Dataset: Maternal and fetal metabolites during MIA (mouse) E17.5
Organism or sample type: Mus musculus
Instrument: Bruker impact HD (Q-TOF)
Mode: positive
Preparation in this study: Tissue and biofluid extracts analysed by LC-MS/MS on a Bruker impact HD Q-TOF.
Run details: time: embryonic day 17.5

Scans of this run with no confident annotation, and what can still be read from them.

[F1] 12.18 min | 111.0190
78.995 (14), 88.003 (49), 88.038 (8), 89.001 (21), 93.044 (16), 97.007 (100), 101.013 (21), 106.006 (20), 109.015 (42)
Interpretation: No confident formula. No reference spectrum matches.

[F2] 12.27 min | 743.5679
86.098 (6), 140.831 (5), 146.981 (8), 184.072 (100, C5H15NO4P+), 264.273 (5), 265.253 (7, C18H33O+), 560.502 (26, C36H66NO3+ loss of C5H14NO4P), 561.509 (16), 578.526 (6), 601.519 (58), 602.525 (10), 603.544 (16), 604.535 (9), 605.547 (19), 682.510 (8, C39H73NO6P+ loss of C2H7NO), 683.525 (6), 684.485 (21), 685.494 (20), 686.497 (8), 707.569 (5), 740.522 (13), 743.567 (90, C41H80N2O7P+ precursor)
Interpretation: Ion formula probably C41H80N2O7P+. Estimated probability 0.74.

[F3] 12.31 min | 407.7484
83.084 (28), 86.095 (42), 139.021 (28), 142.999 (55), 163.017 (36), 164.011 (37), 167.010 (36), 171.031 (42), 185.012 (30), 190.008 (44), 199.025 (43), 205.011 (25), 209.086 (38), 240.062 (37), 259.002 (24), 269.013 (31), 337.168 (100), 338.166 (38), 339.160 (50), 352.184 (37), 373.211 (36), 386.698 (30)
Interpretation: Small ions: 86.095 C5H12N+, 83.084 C6H11+. No confident formula. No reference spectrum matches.
